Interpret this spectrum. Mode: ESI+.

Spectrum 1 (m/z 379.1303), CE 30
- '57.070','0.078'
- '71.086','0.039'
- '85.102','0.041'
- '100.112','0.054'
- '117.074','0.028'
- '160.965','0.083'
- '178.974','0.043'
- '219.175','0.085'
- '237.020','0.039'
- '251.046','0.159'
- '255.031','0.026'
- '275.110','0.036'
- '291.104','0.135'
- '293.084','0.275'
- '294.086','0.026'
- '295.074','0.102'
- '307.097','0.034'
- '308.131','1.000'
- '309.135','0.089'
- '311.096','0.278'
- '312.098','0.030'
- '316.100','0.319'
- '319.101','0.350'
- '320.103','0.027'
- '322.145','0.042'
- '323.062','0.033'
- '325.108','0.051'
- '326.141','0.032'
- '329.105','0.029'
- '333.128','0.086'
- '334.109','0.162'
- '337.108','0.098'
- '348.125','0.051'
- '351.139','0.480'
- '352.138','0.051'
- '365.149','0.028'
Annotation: Likely iron adduct ion: FeC17H27N2O4+. (p = 0.75). It comes off at 15.2 min.

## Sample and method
Species: Homo sapiens
Acquired on: Agilent 6545 QTOF
This injection: strain: MDA-MB-231; extract: 80% methanol; genotype: control (empty vector); material: breast cancer cells; chromatography: Reversed phase; Agilent InfityLab Poroshell 120 SB-C18 (100 x 2.1mm, 2.7um)
Dataset: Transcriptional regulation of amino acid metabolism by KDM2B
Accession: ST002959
